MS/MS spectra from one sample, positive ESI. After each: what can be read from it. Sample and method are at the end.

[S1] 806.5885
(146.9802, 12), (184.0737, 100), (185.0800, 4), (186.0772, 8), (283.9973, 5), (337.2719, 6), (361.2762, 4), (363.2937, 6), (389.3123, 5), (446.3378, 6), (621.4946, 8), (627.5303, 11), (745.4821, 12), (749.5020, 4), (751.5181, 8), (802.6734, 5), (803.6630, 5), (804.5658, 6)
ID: Main product ions: 446.3378 C24H49NO4P+, 361.2762 C23H37O3+. Ion formula probably C43H85NO10P+. Estimated probability 0.82. It comes off at 571 s.

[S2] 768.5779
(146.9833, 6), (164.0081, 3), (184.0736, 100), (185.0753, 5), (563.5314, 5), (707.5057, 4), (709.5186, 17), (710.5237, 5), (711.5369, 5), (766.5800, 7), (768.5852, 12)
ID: Ion formula probably C44H81NO7P+. What was isolated is the M+2 isotope of that ion. Estimated probability 0.55. It comes off at 575 s.

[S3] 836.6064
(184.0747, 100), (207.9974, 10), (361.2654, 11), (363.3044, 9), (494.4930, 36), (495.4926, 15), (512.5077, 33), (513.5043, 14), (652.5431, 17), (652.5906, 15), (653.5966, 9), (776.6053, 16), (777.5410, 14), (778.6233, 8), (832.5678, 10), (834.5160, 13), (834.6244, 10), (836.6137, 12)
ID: Precursor loses C12H20O10 to 512.5077. It comes off at 594 s.

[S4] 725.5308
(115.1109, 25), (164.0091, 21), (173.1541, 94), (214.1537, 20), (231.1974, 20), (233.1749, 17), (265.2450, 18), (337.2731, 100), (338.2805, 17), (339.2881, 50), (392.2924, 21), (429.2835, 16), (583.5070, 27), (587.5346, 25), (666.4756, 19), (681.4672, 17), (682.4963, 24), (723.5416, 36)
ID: No confident match or formula. It comes off at 686 s.

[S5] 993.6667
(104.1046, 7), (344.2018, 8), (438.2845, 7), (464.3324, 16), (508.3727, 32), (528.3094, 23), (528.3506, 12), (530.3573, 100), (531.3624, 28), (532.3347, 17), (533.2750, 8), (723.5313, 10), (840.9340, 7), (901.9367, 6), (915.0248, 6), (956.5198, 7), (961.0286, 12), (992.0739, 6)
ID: Ion formula probably C54H98KO13+. Another ion of the same compound would help confirm this. Much of the strong signal is not assigned to this ion. It comes off at 422 s.

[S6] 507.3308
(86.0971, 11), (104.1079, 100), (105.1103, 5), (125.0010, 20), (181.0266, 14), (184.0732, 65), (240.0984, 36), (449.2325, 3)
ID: Fragments with one fitting formula: 104.1079 C5H14NO+, 86.0971 C5H12N+. It comes off at 455 s.

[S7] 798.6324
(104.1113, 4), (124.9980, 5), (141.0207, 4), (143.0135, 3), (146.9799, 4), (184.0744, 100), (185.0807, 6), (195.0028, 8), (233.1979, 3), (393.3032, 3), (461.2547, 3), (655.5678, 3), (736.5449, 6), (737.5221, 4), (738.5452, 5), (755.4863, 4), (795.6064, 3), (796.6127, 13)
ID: Likely the lipid PC O-38:3 (C46H88NO7P, [M+H]+). Estimated probability 0.80. It comes off at 639 s.

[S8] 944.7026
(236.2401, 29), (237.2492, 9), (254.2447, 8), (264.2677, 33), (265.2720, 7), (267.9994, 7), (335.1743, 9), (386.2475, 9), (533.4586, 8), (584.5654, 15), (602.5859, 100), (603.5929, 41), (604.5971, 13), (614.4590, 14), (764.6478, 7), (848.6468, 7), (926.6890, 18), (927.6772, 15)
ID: Precursor loses NH3 to 927.6772. Fragments: 602.5859 C40H76NO2+, 264.2677 C18H34N+. Tentatively the lipid Hex2Cer 40:2;O2 (C52H97NO13, [M+H]+). Estimated probability 0.63. It comes off at 580 s.

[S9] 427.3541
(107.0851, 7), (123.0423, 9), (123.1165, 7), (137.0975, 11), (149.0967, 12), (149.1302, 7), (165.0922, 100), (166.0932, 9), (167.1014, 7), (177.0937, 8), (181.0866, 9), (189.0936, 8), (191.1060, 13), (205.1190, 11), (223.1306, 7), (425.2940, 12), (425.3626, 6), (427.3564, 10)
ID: Fragment formulas: 191.1060 C12H15O2+, 165.0922 C10H13O2+, 149.0967 C10H13O+, 107.0851 C8H11+. Ion C29H47O2+, likely [M+H]+ of C29H46O2; structure open. Estimated probability 0.75. It comes off at 630 s.
Candidates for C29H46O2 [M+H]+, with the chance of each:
CC(C)=CCCC(C)=CCCC(C)CCCC1(C)CCc2c(C)c(O)c(C)c(C)c2O1: 10%
other: 90%

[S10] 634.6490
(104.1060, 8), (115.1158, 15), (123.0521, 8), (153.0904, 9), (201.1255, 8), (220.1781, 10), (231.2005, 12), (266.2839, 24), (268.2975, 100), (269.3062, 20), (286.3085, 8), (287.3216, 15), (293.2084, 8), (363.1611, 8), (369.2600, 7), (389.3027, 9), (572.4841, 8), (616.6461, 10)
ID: Ion formula probably C42H84NO2+. This scan alone may not settle the call. It comes off at 621 s.

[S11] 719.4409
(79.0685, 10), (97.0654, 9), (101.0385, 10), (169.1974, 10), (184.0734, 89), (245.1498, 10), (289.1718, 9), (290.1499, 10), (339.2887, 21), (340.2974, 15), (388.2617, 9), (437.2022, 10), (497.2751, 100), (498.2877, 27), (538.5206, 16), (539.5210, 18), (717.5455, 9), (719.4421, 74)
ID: Fragments with one fitting formula: 101.0385 C8H5+, 97.0654 C6H9O+. It comes off at 672 s.

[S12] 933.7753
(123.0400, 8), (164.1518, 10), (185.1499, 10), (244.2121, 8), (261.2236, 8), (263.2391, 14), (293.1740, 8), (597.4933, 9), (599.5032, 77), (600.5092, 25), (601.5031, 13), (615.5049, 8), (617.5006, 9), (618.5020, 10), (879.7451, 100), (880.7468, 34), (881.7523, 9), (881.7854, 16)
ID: Precursor loses 3 H2O to 879.7451. Peaks explained: 879.7451 C57H99O6+, 599.5032 C39H67O4+, 263.2391 C18H31O+. Ion formula probably C57H105O9+. It comes off at 631 s.

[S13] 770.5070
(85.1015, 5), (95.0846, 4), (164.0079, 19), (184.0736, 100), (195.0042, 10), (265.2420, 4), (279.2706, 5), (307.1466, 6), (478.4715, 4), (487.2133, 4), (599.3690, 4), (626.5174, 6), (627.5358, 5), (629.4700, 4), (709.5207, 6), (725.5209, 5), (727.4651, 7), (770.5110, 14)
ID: Ion formula probably C43H74NNaO7P+. Class: Glycerophospholipids. Another ion of the same compound would help confirm this. Estimated probability 0.76. It comes off at 692 s.

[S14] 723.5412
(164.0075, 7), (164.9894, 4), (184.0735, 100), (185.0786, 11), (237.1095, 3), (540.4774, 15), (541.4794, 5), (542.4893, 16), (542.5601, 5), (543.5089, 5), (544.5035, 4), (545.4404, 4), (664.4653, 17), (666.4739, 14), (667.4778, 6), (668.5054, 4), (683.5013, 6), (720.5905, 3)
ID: Ion C41H76N2O6P+, likely [M+H]+ of C41H75N2O6P; structure open. Class: Sphingolipids. Estimated probability 0.78. It comes off at 793 s.

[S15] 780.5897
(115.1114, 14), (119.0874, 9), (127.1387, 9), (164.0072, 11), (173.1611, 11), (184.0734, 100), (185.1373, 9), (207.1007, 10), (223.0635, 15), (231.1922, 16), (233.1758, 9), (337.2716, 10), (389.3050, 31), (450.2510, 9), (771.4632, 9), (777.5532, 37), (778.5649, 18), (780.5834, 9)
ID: Assigned ions: 389.3050 C25H41O3+, 233.1758 C12H25O4+, 207.1007 C12H15O3+, 115.1114 C7H15O+. Ion C45H83NO7P+, likely [M+H]+ of C45H82NO7P; structure open. Estimated probability 0.75. It comes off at 737 s.

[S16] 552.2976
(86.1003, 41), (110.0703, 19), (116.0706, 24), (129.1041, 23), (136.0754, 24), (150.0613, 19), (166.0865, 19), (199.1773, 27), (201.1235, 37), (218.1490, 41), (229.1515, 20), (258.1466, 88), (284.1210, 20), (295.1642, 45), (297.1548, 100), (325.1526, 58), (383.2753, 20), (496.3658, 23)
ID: Ion formula probably C26H42N5O8+. This scan alone may not settle the call. Estimated probability 0.71. It comes off at 213 s.

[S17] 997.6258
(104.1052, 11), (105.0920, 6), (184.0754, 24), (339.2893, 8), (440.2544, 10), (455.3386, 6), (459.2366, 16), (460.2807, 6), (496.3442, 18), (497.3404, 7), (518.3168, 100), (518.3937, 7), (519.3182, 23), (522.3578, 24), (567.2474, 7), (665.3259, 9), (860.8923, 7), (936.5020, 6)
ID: Fragments with one fitting formula: 105.0920 C5H13O2+. It comes off at 405 s.

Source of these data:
Organism or sample type: Homo sapiens
Mass spectrometer: maXis
Sample metadata: clinical group: cystic fibrosis; method: Bruker maXis Impact II, C18 reversed-phase LC-MS/MS; extract: ethyl acetate and methanol; material: sputum
Study: Longitudinal CF Sputum Samples
Keywords: Cystic Fibrosis
MassIVE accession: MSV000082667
